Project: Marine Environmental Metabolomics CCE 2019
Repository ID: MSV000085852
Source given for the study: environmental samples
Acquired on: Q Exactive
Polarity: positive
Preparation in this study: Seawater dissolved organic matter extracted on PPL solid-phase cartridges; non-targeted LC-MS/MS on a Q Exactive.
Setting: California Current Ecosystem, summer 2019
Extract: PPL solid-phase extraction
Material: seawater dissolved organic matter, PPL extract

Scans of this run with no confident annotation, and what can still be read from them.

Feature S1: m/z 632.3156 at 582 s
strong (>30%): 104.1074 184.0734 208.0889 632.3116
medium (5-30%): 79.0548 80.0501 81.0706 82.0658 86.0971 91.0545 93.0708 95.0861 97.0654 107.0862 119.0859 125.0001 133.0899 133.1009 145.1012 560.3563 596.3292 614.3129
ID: Small ions: 119.0859 C9H11+, 107.0862 C8H11+, 104.1074 C5H14NO+, 97.0654 C6H9O+, 95.0861 C7H11+, 91.0545 C7H7+, 86.0971 C5H12N+, 82.0658 C5H8N+, 81.0706 C6H9+, 80.0501 C5H6N+, 79.0548 C6H7+. Possible markers: 104.1074 (choline).

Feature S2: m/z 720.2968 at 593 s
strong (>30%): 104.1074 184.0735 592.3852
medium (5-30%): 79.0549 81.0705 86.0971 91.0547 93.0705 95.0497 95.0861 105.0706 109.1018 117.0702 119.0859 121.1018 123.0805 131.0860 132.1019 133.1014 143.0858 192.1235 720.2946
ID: Small ions: 143.0858 C11H11+, 132.1019 C6H14NO2+, 131.0860 C10H11+, 123.0805 C8H11O+, 121.1018 C9H13+, 119.0859 C9H11+, 117.0702 C9H9+, 109.1018 C8H13+, 105.0706 C8H9+, 104.1074 C5H14NO+, 95.0861 C7H11+, 95.0497 C6H7O+, 93.0705 C7H9+, 91.0547 C7H7+, 86.0971 C5H12N+, 81.0705 C6H9+, 79.0549 C6H7+. Possible markers: 104.1074 (choline).

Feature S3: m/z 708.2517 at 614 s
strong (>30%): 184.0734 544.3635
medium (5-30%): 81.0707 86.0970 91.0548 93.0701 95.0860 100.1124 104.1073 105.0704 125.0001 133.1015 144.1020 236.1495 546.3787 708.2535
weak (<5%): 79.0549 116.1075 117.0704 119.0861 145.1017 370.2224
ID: Small ions: 144.1020 C7H14NO2+, 105.0704 C8H9+, 104.1073 C5H14NO+, 100.1124 C6H14N+, 95.0860 C7H11+, 93.0701 C7H9+, 91.0548 C7H7+, 86.0970 C5H12N+.

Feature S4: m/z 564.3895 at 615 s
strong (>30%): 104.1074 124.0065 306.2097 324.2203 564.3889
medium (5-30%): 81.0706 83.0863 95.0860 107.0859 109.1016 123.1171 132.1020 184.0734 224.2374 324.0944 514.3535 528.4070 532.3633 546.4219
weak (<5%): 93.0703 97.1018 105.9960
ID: Best ion formula, uncertain: C32H54NO7+. This ion alone may not settle the call. Much of the strong signal is not assigned to this ion.

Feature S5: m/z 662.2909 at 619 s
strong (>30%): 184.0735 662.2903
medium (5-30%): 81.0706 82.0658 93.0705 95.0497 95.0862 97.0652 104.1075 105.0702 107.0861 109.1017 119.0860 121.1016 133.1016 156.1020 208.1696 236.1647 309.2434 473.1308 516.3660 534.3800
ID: Small ions: 156.1020 C8H14NO2+, 121.1016 C9H13+, 119.0860 C9H11+, 109.1017 C8H13+, 107.0861 C8H11+, 105.0702 C8H9+, 104.1075 C5H14NO+, 97.0652 C6H9O+, 95.0862 C7H11+, 95.0497 C6H7O+, 93.0705 C7H9+, 82.0658 C5H8N+, 81.0706 C6H9+. Possible markers: 104.1075 (choline).

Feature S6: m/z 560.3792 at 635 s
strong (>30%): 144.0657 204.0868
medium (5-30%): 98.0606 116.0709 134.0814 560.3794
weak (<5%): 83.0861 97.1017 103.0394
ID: Ranked ion formulas (unconfirmed): C29H54NO9+ 0.86. Under C29H54NO9+: main product ions: 204.0868 C8H14NO5+, 144.0657 C6H10NO3+, 134.0814 C5H12NO3+, 116.0709 C5H10NO2+, 98.0606 C5H8NO+.

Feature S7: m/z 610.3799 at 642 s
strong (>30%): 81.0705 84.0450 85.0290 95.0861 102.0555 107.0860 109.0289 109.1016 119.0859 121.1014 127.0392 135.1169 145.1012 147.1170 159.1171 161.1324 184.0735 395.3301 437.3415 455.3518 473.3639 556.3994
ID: Small ions: 159.1171 C12H15+, 147.1170 C11H15+, 135.1169 C10H15+, 127.0392 C6H7O3+, 121.1014 C9H13+, 119.0859 C9H11+, 109.1016 C8H13+, 109.0289 C6H5O2+, 107.0860 C8H11+, 102.0555 C4H8NO2+, 95.0861 C7H11+, 85.0290 C4H5O2+, 84.0450 C4H6NO+, 81.0705 C6H9+. Possible markers: 84.0450 (glutamate or glutamine fragment).

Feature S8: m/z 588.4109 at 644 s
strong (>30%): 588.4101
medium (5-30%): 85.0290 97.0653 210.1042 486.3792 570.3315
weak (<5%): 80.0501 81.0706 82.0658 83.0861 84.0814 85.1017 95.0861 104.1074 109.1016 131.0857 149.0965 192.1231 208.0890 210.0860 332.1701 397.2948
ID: Small ions: 149.0965 C10H13O+, 131.0857 C10H11+, 109.1016 C8H13+, 104.1074 C5H14NO+, 97.0653 C6H9O+, 95.0861 C7H11+, 85.1017 C6H13+, 85.0290 C4H5O2+, 84.0814 C5H10N+, 83.0861 C6H11+, 82.0658 C5H8N+, 81.0706 C6H9+, 80.0501 C5H6N+. Possible markers: 104.1074 (choline), 84.0814 (lysine or pipecolate immonium).

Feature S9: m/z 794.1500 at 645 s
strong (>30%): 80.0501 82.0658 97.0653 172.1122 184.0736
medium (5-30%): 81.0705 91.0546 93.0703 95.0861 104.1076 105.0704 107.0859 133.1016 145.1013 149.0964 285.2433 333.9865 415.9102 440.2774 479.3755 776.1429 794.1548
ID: Losses from the precursor: H2O to 776.1429. Small ions: 172.1122 C12H14N+, 149.0964 C10H13O+, 107.0859 C8H11+, 105.0704 C8H9+, 104.1076 C5H14NO+, 97.0653 C6H9O+, 95.0861 C7H11+, 93.0703 C7H9+, 91.0546 C7H7+, 82.0658 C5H8N+, 81.0705 C6H9+, 80.0501 C5H6N+.

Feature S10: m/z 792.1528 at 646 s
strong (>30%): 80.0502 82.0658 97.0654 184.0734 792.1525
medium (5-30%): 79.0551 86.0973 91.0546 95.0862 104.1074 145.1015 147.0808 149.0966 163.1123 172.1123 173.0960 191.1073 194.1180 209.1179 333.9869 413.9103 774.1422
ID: Small ions: 172.1123 C12H14N+, 163.1123 C11H15O+, 149.0966 C10H13O+, 104.1074 C5H14NO+, 97.0654 C6H9O+, 95.0862 C7H11+, 91.0546 C7H7+, 82.0658 C5H8N+, 80.0502 C5H6N+.

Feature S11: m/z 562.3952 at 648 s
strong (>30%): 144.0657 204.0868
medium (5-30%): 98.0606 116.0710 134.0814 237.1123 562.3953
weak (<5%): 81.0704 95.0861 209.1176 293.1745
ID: Ranked ion formulas (unconfirmed): C29H56NO9+ 0.82. Under C29H56NO9+: main product ions: 237.1123 C13H17O4+, 209.1176 C12H17O3+, 204.0868 C8H14NO5+.

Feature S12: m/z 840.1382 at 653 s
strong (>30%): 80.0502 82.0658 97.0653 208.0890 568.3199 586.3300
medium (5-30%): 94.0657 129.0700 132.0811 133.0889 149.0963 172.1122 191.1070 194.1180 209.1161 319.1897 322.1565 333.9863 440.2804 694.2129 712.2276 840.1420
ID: Small ions: 172.1122 C12H14N+, 149.0963 C10H13O+, 132.0811 C9H10N+, 129.0700 C10H9+, 97.0653 C6H9O+, 94.0657 C6H8N+, 82.0658 C5H8N+, 80.0502 C5H6N+.

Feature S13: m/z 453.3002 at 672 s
strong (>30%): 89.0603 133.0862 453.2997 [C29H41O4+ precursor]
medium (5-30%): 81.0704 [C6H9+] 83.0863 [C6H11+] 90.0634 91.0546 [C7H7+] 93.0706 [C7H9+] 95.0858 [C7H11+] 97.1017 [C7H13+] 105.0705 [C8H9+] 107.0857 [C8H11+] 109.1015 [C8H13+] 119.0857 [C9H11+] 121.1015 [C9H13+] 133.1010 134.0896 159.1172 [C12H15+] 173.1323 [C13H17+] 239.1491 240.1526 421.2747 [C28H37O3+ (loss of CH4O)]
ID: Best ion formula, uncertain: C29H41O4+.

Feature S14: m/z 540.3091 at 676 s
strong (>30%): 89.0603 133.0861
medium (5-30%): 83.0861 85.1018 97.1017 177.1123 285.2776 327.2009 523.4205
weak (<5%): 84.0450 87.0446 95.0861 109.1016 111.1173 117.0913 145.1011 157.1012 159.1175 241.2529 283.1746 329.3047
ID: Small ions: 97.1017 C7H13+, 89.0603 C4H9O2+, 85.1018 C6H13+, 83.0861 C6H11+. Possible markers: 89.0603 (polyethylene glycol unit).

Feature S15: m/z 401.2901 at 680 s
strong (>30%): 81.0705 [C6H9+] 83.0861 [C6H11+] 85.1018 [C6H13+] 95.0861 [C7H11+] 103.0394 [C4H7O3+] 109.1016 [C8H13+] 145.0497 [C6H9O4+] 341.2686 [C20H37O4+ (loss of C2H4O2)]
medium (5-30%): 93.0703 [C7H9+] 97.1017 [C7H13+] 111.1173 [C8H15+] 123.1170 [C9H15+] 137.1327 [C10H17+] 149.0966 [C10H13O+] 163.0603 [C6H11O5+] 177.0910 [C11H13O2+] 191.1441 [C13H19O+] 239.2369 [C16H31O+ (loss of C6H10O5)] 313.2741 [C19H37O3+ (loss of C3H4O3)] 401.2931 [C22H41O6+ precursor]
weak (<5%): 135.0804 [C9H11O+] 369.2425
ID: Likely formula C22H40O6 ([M+H]+, ion C22H41O6+).
Candidates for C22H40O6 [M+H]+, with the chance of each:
  CCCCCCCCCCCCCCCC(=O)OCC(COC=O)OC(C)=O (in silico): 0.11
  CCCCCCCCCCCCCCCC(=O)OCC(COC(C)=O)OC=O (in silico): 0.04
  none of these: 0.85

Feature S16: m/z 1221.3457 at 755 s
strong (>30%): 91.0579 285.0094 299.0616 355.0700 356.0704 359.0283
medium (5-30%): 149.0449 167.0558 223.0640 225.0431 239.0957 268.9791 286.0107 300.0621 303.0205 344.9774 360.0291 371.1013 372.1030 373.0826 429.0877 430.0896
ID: Likely siloxane background ion.
